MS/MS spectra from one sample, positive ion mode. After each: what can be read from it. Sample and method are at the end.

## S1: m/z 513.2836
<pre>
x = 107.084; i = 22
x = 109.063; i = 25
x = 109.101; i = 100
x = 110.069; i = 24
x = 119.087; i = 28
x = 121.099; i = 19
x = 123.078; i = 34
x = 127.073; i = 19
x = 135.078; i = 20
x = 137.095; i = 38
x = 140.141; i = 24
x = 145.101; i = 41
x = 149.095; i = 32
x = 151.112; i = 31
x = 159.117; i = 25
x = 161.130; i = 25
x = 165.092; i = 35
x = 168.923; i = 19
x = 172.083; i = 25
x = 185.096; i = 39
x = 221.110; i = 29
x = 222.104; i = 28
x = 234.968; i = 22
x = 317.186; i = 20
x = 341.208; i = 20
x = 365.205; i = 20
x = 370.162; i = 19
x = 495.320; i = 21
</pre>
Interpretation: Best ion formula, uncertain: C30H41O7+. Confidence 0.68. It comes off at 7.7 min.
Assigned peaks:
- 107.084: C8H11+
- 109.101: C8H13+
- 137.095: C9H13O+
- 145.101: C11H13+
- 149.095: C10H13O+
- 151.112: C10H15O+
- 159.117: C12H15+
- 165.092: C10H13O2+
- 185.096: C13H13O+
- 317.186: C23H25O+
- 341.208: C22H29O3+

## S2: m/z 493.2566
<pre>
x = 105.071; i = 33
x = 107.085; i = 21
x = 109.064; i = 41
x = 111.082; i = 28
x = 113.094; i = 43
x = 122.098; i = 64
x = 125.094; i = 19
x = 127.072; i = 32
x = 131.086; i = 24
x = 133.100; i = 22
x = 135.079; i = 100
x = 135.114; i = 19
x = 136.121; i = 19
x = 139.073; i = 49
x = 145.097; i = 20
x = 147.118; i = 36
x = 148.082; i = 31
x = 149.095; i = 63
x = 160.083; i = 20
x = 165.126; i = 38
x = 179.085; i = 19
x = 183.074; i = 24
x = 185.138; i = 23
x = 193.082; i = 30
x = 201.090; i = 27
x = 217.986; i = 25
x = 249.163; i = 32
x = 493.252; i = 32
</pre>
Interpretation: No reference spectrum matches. No formula scored well. Small ions: 131.086 C10H11+, 107.085 C8H11+. It comes off at 7.8 min.

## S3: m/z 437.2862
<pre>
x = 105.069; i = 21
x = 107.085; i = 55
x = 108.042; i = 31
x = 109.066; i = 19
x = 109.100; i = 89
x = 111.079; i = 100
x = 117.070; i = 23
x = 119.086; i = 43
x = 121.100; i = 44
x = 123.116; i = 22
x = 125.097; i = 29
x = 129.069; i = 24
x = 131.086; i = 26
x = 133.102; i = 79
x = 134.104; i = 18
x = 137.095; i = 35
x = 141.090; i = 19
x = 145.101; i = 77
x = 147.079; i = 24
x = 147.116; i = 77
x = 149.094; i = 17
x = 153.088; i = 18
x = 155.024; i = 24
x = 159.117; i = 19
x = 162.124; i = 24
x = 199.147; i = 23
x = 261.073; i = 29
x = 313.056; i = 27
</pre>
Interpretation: Best ion formula, uncertain: C25H41O6+. This ion alone may not settle the call. Confidence 0.50. It comes off at 7.8 min.
Assigned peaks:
- 105.069: C8H9+
- 107.085: C8H11+
- 109.100: C8H13+
- 111.079: C7H11O+
- 117.070: C9H9+
- 119.086: C9H11+
- 123.116: C9H15+
- 125.097: C8H13O+
- 129.069: C10H9+
- 131.086: C10H11+
- 137.095: C9H13O+
- 141.090: C8H13O2+
- 145.101: C11H13+
- 147.079: C10H11O+
- 147.116: C11H15+
- 159.117: C12H15+
- 199.147: C15H19+

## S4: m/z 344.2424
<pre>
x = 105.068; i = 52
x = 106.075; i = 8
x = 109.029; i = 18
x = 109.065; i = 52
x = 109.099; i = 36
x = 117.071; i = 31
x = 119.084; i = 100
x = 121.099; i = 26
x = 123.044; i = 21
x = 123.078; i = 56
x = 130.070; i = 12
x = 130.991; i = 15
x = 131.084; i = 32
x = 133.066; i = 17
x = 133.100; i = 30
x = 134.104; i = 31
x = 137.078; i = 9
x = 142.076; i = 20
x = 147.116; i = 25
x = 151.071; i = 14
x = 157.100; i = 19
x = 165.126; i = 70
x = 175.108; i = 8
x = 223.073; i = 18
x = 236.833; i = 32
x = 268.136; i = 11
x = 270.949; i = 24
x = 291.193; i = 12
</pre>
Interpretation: Best ion formula, uncertain: C18H34NO5+. Confidence 0.58. It comes off at 8.0 min.
Assigned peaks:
- 105.068: C8H9+
- 109.029: C6H5O2+
- 109.065: C7H9O+
- 119.084: C9H11+
- 123.044: C7H7O2+
- 131.084: C10H11+
- 147.116: C11H15+
- 157.100: C12H13+
- 165.126: C11H17O+
- 291.193: C18H27O3+

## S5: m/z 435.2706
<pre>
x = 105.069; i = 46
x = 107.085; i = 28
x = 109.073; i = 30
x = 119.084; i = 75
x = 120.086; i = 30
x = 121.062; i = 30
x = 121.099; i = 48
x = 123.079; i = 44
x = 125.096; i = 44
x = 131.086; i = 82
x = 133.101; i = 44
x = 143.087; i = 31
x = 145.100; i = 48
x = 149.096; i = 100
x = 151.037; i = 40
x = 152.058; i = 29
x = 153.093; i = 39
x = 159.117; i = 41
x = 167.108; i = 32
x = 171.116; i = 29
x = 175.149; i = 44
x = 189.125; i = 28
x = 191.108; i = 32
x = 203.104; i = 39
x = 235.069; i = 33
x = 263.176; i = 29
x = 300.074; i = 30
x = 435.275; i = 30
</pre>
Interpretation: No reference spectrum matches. No formula scored well. Small ions: 159.117 C12H15+, 149.096 C10H13O+, 131.086 C10H11+, 105.069 C8H9+. It comes off at 7.8 min.

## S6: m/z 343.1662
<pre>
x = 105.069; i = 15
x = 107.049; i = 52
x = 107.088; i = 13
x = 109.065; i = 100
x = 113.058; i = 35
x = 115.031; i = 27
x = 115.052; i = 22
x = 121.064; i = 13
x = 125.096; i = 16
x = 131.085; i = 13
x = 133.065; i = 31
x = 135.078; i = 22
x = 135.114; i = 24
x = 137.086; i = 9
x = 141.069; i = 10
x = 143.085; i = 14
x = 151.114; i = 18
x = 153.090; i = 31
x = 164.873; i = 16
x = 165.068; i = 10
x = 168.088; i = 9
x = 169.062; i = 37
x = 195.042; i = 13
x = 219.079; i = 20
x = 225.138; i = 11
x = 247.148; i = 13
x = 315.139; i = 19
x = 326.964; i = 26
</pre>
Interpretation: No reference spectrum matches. No formula scored well. Small ions: 141.069 C11H9+, 131.085 C10H11+. It comes off at 7.8 min.

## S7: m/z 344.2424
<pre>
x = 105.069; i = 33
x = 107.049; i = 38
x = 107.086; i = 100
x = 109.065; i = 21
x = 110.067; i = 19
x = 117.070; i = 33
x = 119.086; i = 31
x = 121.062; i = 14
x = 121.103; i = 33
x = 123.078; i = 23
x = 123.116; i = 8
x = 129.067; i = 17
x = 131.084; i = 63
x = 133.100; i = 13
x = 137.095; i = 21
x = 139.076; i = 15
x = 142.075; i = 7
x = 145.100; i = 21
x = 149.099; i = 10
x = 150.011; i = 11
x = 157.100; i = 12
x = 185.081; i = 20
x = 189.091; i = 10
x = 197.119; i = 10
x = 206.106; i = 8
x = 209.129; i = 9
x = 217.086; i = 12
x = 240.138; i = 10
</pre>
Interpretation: Best ion formula, uncertain: C18H34NO5+. This scan alone may not settle the call. Confidence 0.80. It comes off at 7.9 min.
Assigned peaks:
- 105.069: C8H9+
- 107.049: C7H7O+
- 107.086: C8H11+
- 109.065: C7H9O+
- 117.070: C9H9+
- 119.086: C9H11+
- 123.116: C9H15+
- 131.084: C10H11+
- 137.095: C9H13O+
- 139.076: C8H11O2+
- 145.100: C11H13+
- 157.100: C12H13+
- 185.081: C9H13O4+
- 189.091: C12H13O2+

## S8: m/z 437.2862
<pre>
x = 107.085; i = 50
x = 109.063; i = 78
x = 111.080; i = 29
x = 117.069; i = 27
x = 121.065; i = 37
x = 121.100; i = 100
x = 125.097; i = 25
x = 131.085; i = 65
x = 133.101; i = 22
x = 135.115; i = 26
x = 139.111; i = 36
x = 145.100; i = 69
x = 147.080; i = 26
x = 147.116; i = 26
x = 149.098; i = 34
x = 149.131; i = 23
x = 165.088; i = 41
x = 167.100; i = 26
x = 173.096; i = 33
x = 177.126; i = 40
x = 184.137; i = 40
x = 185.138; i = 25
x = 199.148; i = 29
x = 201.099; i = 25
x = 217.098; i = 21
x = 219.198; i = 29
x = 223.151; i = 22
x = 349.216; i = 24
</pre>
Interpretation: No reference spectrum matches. No formula scored well. Small ions: 131.085 C10H11+, 125.097 C8H13O+, 107.085 C8H11+. It comes off at 7.8 min.

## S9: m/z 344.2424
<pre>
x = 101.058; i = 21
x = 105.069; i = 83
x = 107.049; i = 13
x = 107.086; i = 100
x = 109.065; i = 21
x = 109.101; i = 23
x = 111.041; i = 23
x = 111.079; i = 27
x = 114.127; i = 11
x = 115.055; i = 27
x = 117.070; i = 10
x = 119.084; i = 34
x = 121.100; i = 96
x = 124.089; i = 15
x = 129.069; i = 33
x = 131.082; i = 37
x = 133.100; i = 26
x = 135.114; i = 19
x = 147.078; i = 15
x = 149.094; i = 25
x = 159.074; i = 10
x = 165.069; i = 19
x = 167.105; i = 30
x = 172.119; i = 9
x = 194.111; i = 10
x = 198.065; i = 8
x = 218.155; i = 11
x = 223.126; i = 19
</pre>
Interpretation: Best ion formula, uncertain: C18H34NO5+. Confidence 0.81. It comes off at 8.0 min.
Assigned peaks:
- 101.058: C5H9O2+
- 105.069: C8H9+
- 107.049: C7H7O+
- 107.086: C8H11+
- 109.065: C7H9O+
- 109.101: C8H13+
- 111.079: C7H11O+
- 114.127: C7H16N+
- 117.070: C9H9+
- 119.084: C9H11+
- 129.069: C10H9+
- 165.069: C13H9+
- 167.105: C10H15O2+

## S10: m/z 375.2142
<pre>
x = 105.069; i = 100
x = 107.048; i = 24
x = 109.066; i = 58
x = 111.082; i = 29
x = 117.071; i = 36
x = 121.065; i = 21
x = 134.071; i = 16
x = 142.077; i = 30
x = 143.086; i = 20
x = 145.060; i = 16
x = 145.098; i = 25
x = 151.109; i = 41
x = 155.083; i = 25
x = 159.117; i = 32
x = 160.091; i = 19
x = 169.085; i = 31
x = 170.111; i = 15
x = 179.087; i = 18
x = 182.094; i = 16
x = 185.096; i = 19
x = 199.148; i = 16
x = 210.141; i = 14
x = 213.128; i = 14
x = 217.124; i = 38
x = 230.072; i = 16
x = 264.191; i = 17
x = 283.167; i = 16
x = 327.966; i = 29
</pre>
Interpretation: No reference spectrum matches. No formula scored well. Small ions: 159.117 C12H15+, 143.086 C11H11+, 121.065 C8H9O+, 117.071 C9H9+, 109.066 C7H9O+, 105.069 C8H9+. It comes off at 7.7 min.

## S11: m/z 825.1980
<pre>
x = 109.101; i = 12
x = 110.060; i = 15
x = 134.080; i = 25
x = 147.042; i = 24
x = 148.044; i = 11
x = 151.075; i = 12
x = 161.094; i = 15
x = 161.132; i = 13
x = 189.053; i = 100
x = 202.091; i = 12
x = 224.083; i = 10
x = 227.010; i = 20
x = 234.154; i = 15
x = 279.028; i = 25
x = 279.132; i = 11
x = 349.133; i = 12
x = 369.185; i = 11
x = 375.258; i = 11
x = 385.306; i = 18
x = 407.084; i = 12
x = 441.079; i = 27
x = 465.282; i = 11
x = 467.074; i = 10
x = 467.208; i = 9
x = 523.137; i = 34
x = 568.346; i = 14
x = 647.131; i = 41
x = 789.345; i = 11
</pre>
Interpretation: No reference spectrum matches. No formula scored well. Small ions: 161.132 C12H17+, 134.080 C5H12NO3+, 109.101 C8H13+. It comes off at 7.7 min.

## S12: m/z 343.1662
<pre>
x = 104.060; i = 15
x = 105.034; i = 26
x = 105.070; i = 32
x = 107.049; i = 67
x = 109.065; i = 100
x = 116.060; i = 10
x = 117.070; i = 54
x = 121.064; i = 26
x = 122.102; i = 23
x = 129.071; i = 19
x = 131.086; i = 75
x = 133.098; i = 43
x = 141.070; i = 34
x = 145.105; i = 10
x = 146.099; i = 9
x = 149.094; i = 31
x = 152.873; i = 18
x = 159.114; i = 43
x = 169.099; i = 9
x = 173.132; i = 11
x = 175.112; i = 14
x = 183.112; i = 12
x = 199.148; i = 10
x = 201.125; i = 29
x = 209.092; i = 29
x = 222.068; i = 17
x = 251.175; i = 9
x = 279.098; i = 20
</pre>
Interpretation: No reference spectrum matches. No formula scored well. Small ions: 173.132 C13H17+, 141.070 C11H9+, 131.086 C10H11+, 117.070 C9H9+, 109.065 C7H9O+, 105.070 C8H9+. It comes off at 7.8 min.

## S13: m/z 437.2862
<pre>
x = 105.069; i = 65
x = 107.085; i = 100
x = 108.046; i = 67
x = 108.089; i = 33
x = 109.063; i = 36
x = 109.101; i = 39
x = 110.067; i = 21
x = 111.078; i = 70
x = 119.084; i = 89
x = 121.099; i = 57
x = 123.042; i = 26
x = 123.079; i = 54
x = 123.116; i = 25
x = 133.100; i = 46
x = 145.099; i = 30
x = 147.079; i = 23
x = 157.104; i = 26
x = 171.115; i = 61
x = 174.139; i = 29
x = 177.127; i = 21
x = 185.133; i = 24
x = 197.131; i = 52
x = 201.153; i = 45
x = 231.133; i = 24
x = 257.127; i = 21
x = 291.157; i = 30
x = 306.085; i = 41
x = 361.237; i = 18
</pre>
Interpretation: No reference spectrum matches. No formula scored well. Small ions: 123.116 C9H15+, 109.101 C8H13+. It comes off at 8.0 min.

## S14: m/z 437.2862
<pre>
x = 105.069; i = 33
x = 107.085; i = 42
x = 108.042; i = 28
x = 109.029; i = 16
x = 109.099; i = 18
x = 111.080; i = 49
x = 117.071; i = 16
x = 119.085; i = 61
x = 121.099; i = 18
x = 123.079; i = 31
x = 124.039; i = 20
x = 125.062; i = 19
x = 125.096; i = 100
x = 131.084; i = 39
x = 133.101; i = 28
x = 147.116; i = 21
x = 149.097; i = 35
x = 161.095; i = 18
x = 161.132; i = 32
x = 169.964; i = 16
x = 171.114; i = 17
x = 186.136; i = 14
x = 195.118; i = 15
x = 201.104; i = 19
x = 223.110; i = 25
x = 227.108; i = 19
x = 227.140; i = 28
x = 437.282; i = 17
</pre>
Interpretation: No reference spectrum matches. No formula scored well. Small ions: 149.097 C10H13O+, 107.085 C8H11+, 105.069 C8H9+. It comes off at 7.9 min.

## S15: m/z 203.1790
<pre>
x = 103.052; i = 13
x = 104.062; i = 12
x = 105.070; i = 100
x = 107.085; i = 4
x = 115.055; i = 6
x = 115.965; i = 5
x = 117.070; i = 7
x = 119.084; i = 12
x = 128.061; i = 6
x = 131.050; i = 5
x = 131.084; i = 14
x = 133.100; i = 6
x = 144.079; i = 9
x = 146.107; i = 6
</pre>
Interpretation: Tentatively 2,6-di-tert-butyl-4-methylphenol, Cc1cc(C(C)(C)C)c(O)c(C(C)(C)C)c1 (C15H24O, [M+H-H2O]+). Confidence 0.57. It comes off at 8.0 min.
Chance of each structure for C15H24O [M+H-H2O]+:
- 2,6-di-tert-butyl-4-methylphenol, Cc1cc(C(C)(C)C)c(O)c(C(C)(C)C)c1 (0.57)
- something else (0.43)
Assigned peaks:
- 103.052: C8H7+
- 105.070: C8H9+
- 117.070: C9H9+
- 119.084: C9H11+
- 131.084: C10H11+

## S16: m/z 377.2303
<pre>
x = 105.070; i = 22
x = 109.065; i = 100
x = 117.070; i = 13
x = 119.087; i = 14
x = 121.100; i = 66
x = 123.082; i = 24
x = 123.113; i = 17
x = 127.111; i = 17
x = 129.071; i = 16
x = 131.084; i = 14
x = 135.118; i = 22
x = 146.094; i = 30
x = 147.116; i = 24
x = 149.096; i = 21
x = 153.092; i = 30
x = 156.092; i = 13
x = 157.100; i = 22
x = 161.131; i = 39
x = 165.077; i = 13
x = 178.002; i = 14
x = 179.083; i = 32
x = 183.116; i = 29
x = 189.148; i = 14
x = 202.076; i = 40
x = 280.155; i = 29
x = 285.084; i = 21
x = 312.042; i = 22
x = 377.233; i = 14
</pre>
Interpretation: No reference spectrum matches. No formula scored well. Small ions: 117.070 C9H9+, 105.070 C8H9+. It comes off at 8.0 min.

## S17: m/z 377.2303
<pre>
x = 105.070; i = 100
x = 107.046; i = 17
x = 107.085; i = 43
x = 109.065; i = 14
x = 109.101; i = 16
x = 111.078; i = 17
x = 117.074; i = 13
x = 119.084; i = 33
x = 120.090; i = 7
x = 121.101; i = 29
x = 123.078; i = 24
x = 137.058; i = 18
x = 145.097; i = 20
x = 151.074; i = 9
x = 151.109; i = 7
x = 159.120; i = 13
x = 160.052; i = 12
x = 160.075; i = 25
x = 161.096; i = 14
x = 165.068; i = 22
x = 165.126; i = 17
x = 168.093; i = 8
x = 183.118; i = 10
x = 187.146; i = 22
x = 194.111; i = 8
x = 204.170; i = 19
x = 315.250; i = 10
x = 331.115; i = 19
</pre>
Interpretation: Best ion formula, uncertain: C22H33O5+. Confidence 0.60. It comes off at 7.7 min.
Assigned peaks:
- 105.070: C8H9+
- 107.085: C8H11+
- 109.065: C7H9O+
- 109.101: C8H13+
- 119.084: C9H11+
- 137.058: C8H9O2+
- 151.074: C9H11O2+
- 161.096: C11H13O+
- 165.068: C13H9+
- 165.126: C11H17O+
- 183.118: C14H15+
- 187.146: C14H19+

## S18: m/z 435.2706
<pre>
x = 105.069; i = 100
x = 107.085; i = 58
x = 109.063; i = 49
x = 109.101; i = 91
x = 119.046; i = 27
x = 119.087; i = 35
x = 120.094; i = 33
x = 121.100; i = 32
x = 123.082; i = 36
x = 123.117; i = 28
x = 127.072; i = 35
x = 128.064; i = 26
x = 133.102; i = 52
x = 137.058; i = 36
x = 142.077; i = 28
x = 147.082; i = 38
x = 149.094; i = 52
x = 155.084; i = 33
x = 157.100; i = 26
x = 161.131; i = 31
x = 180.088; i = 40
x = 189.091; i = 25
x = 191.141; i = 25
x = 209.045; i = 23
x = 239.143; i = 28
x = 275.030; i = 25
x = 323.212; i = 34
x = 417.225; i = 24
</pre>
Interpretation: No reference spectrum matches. No formula scored well. Small ions: 123.117 C9H15+, 109.101 C8H13+, 107.085 C8H11+. It comes off at 7.8 min.

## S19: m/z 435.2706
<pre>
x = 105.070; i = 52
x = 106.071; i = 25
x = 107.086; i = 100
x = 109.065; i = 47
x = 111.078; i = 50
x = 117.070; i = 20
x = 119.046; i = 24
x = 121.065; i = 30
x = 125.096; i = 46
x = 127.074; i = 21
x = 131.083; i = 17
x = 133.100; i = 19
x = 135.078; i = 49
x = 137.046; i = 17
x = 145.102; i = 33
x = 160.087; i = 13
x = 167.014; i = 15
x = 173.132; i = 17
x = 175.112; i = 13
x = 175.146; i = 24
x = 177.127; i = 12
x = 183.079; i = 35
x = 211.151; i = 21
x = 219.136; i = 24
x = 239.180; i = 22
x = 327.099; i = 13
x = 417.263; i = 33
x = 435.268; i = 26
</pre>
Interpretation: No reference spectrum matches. No formula scored well. Small ions: 173.132 C13H17+, 145.102 C11H13+, 117.070 C9H9+, 107.086 C8H11+, 105.070 C8H9+. It comes off at 7.7 min.

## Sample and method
Source: Oldenlandia diffusa
Instrument: 6545 Q-TOF LC/MS
Preparation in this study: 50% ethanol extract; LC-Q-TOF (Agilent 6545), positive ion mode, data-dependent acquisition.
Extract: 50% ethanol
Material: herbal medicine (traditional Chinese medicine) extract
Study: TCM BHSSC 50% EtOH extract Positive ion data
